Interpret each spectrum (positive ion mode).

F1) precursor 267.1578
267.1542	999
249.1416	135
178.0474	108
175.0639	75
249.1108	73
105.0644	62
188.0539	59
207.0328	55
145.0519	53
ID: Ion formula probably C13H24NaO4+. A better scan would help confirm this. Retention 3.3 min.

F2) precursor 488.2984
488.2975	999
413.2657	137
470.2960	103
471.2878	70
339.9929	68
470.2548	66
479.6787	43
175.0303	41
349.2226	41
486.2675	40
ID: Composition C26H43NNaO6+; not identified further. A better scan would help confirm this. Retention 4.6 min.

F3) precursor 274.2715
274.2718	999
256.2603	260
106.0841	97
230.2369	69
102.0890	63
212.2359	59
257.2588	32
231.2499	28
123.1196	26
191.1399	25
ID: Composition C16H36NO2+; not identified further. A better scan would help confirm this. Retention 4.7 min.

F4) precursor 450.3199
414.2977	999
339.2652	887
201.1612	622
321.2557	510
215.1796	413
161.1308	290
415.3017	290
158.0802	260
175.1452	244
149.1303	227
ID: [M+H]+ of C26H43NO5, probably Glycoursodeoxycholic acid, CC(CCC(=O)NCC(=O)O)C1CCC2C3C(O)CC4CC(O)CCC4(C)C3CCC12C. Estimated probability 0.83. Retention 5.0 min.
Structure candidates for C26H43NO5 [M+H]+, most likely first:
  Glycoursodeoxycholic acid, CC(CCC(=O)NCC(=O)O)C1CCC2C3C(O)CC4CC(O)CCC4(C)C3CCC12C: 83%
  glycodeoxycholic acid, CC(CCC(=O)NCC(=O)O)C1CCC2C3CCC4CC(O)CCC4(C)C3CC(O)C12C: 3%
  none of these: 14%
Peak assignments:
  m/z 414.2977 C26H40NO3+
  m/z 339.2652 C24H35O+
  m/z 321.2557 C24H33+
  m/z 215.1796 C16H23+
  m/z 161.1308 C12H17+
  m/z 158.0802 C7H12NO3+ (*C(C)CCC(=O)NCC(=O)O)

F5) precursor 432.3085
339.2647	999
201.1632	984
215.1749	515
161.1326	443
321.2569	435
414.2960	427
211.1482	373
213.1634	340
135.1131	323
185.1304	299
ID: Likely Glycoursodeoxycholic acid, CC(CCC(=O)NCC(=O)O)C1CCC2C3C(O)CC4CC(O)CCC4(C)C3CCC12C or a close isomer (C26H43NO5, [M+H-H2O]+). Class: Steroids and steroid derivatives. Estimated probability 0.81. Retention 5.0 min.
Structure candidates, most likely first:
  Glycoursodeoxycholic acid, CC(CCC(=O)NCC(=O)O)C1CCC2C3C(O)CC4CC(O)CCC4(C)C3CCC12C as [M+H-H2O]+: 18%
  CC(CCC(=O)NCC(=O)O)C1CCC2C3CC=C4CC(O)CCC4(C)C3CCC12C as [M+H]+: 6%
  Glycohyodeoxycholic acid, CC(CCC(=O)NCC(=O)O)C1CCC2C3CC(O)C4CC(O)CCC4(C)C3CCC12C as [M+H-H2O]+: 4%
  none of these: 72%
Peak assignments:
  m/z 414.2960 C26H40NO3+
  m/z 339.2647 C24H35O+
  m/z 321.2569 C24H33+
  m/z 213.1634 C16H21+
  m/z 211.1482 C16H19+
  m/z 201.1632 C15H21+
  m/z 185.1304 C14H17+
  m/z 161.1326 C12H17+

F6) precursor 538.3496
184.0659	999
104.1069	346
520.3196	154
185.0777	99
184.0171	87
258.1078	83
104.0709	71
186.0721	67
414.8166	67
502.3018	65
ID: Probably LPC 18:1;O, C26H52NO8P, as [M+H]+. Estimated probability 0.72. Retention 5.1 min.
Peak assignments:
  m/z 258.1078 C8H21NO6P+
  m/z 184.0171 C7H7NO3P+
  m/z 104.1069 C5H14NO+
  m/z 104.0709 C4H10NO2+

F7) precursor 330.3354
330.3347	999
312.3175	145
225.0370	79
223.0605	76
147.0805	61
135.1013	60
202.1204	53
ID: Composition C20H44NO2+; not identified further. A better scan would help confirm this. Retention 5.7 min.

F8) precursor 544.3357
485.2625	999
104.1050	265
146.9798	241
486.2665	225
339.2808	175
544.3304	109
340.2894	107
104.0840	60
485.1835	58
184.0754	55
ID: Likely formula C26H52NO7P ([M+Na]+, ion C26H52NNaO7P+). Estimated probability 0.93. Retention 6.1 min.
Peak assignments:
  m/z 544.3304 precursor
  m/z 485.2625 C23H43NaO7P+
  m/z 184.0754 C12H10NO+

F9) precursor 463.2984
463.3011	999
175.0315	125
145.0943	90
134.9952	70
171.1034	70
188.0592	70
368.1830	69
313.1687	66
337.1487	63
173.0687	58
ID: Composition C25H44NaO6+; not identified further. This ion alone may not settle the call. Retention 6.5 min.

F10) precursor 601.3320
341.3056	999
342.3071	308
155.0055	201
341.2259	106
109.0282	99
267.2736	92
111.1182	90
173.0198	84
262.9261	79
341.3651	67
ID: Probably LPI 18:0, C27H53O12P, as [M+H]+. Estimated probability 0.74. Retention 6.7 min.
Peak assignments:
  m/z 341.3056 C21H41O3+
  m/z 173.0198 C3H10O6P+
  m/z 111.1182 C8H15+
  m/z 109.0282 C6H5O2+

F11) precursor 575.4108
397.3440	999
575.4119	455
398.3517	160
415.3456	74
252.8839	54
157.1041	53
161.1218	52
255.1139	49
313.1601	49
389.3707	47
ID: Tentatively the lipid SM 25:2;O2 (C30H59N2O6P, [M+H]+). A better scan would help confirm this. Estimated probability 0.68. Retention 6.9 min.
Peak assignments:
  m/z 575.4119 precursor
  m/z 389.3707 C22H49N2O3+

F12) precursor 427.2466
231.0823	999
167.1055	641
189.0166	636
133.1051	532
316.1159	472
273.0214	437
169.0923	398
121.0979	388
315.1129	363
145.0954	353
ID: Composition C24H36NaO5+; not identified further. A better scan would help confirm this. Retention 7.1 min.

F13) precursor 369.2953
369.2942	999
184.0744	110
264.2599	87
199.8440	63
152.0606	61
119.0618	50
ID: Reads as siloxane background ion. A better scan would help confirm this. Estimated probability 0.93. Retention 7.2 min.

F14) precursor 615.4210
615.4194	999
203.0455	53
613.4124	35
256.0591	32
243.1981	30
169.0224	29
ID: Ion formula probably C31H62NNaO7P+. What was isolated is the M+1 isotope of that ion. Retention 7.2 min.

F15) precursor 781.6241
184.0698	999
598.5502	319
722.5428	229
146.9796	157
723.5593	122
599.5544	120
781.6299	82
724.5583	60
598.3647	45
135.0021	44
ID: Composition C43H87N2NaO6P+; not identified further. Retention 7.6 min.

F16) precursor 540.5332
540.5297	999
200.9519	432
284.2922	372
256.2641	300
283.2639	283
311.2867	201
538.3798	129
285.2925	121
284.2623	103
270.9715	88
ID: Ion formula probably C34H70NO3+. A better scan would help confirm this. Retention 7.9 min.

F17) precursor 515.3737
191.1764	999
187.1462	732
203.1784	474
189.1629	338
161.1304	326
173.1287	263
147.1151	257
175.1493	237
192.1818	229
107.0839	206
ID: Likely formula C32H50O5 ([M+H]+, ion C32H51O5+). Some main peaks are unassigned, so the spectrum may be mixed. Retention 7.9 min.

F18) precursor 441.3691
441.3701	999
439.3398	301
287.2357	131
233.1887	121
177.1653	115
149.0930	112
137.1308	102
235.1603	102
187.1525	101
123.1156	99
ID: Ion formula probably C30H49O2+. Retention 8.0 min.

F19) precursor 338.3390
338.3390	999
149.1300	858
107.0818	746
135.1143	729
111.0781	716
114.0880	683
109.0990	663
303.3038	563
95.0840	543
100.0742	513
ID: Composition C22H44NO+; not identified further. A better scan would help confirm this. Some main peaks are unassigned, so the spectrum may be mixed. Retention 8.3 min.

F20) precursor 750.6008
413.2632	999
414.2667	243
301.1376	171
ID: Tentatively the lipid HexCer 35:0;O4 (C41H81NO10, [M+H]+). What was isolated is the M+2 isotope of that ion. Estimated probability 0.55. Retention 8.3 min.

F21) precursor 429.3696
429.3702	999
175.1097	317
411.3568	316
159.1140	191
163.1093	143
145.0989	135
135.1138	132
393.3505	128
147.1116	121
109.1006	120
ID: Composition C29H49O2+; not identified further. A better scan would help confirm this. Retention 8.4 min.

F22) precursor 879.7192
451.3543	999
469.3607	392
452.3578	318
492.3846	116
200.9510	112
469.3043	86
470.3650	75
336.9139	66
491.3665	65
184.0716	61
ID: Ion formula probably C58H96NaO4+. Class: Steroids and steroid derivatives. Estimated probability 0.88. Retention 8.4 min.
Peak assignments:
  m/z 469.3607 C29H50NaO3+
  m/z 469.3043 C31H42NaO2+

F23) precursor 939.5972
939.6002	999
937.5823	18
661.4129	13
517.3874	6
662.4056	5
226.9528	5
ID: Ion formula probably C51H88O13P+. A better scan would help confirm this. Retention 8.6 min.

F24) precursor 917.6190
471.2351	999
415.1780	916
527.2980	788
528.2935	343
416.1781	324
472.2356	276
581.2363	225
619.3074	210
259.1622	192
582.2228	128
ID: [M+H]+ of C56H84O10; best candidate, uncertain: CC(C)(C)c1cc(CCC(=O)OCC(CO)(COC(=O)CCc2cc(C(C)(C)C)c(O)c(C(C)(C)C)c2)COC(=O)CCc2cc(C(C)(C)C)c(O)c(C(C)(C)C)c2)cc(C(C)(C)C)c1O. A better scan would help confirm this. Estimated probability 0.68. Retention 8.6 min.
Structure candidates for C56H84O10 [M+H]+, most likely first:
  CC(C)(C)c1cc(CCC(=O)OCC(CO)(COC(=O)CCc2cc(C(C)(C)C)c(O)c(C(C)(C)C)c2)COC(=O)CCc2cc(C(C)(C)C)c(O)c(C(C)(C)C)c2)cc(C(C)(C)C)c1O: 68%
  none of these: 32%
Peak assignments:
  m/z 581.2363 C32H37O10+
  m/z 527.2980 C31H43O7+
  m/z 415.1780 C23H27O7+

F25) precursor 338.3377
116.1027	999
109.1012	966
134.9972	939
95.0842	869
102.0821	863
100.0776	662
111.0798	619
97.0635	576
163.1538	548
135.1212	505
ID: Composition C22H44NO+; not identified further. A better scan would help confirm this. Some main peaks are unassigned, so the spectrum may be mixed. Retention 8.7 min.

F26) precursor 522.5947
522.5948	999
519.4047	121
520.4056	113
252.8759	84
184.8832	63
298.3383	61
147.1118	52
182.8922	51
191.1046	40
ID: Ion formula probably C36H76N+. Retention 8.8 min.

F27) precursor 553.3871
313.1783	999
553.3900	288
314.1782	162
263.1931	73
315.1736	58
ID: Likely formula C30H58O5S ([M+Na]+, ion C30H58NaO5S+). Estimated probability 0.71. Retention 8.9 min.
Structure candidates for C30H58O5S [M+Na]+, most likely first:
  Didodecyl 3,3'-sulphinylbispropionate, CCCCCCCCCCCCOC(=O)CC[S+]([O-])CCC(=O)OCCCCCCCCCCCC: 37%
  none of these: 63%
Peak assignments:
  m/z 553.3900 precursor
  m/z 313.1783 C15H30NaO3S+

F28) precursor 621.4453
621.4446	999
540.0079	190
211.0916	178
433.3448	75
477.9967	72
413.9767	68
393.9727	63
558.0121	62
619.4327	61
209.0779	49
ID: Ion formula probably C38H62NaO5+. This ion alone may not settle the call. Retention 9.1 min.

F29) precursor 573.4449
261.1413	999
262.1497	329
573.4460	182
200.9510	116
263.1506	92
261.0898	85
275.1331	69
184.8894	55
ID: Ion formula probably C34H62NaO5+. A better scan would help confirm this. Some main peaks are unassigned, so the spectrum may be mixed. Retention 9.1 min.

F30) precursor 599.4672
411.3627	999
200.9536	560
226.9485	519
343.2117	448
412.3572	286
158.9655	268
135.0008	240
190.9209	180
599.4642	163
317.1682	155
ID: Ion formula probably C38H63O5+. A better scan would help confirm this. Some main peaks are unassigned, so the spectrum may be mixed. Retention 9.1 min.

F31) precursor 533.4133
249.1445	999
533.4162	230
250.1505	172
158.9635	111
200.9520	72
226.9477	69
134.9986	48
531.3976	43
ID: Ion formula probably C31H58NaO5+. Estimated probability 0.60. Retention 9.2 min.
Peak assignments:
  m/z 533.4162 precursor
  m/z 249.1445 C13H22NaO3+

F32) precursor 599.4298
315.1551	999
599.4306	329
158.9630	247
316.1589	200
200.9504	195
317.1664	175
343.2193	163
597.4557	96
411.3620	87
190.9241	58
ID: Ion formula probably C35H60NaO6+. This ion alone may not settle the call. Estimated probability 0.72. Retention 9.2 min.
Peak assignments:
  m/z 599.4306 precursor
  m/z 315.1551 C17H24NaO4+

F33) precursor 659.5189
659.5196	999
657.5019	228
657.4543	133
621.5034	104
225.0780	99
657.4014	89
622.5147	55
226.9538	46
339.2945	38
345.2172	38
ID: Composition C39H72NaO6+; not identified further. A better scan would help confirm this. Retention 9.2 min.

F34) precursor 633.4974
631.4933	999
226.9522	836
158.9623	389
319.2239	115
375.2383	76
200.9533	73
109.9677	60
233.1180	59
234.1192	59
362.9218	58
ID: Ion formula probably C37H68NaO6+. What was isolated is the M+2 isotope of that ion. Retention 9.2 min.

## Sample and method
Source given for the study: animalia
Acquired on: maXis
Preparation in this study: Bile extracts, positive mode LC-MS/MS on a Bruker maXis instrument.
Material: bile
Method: positive mode LC-MS/MS, maXis
Title: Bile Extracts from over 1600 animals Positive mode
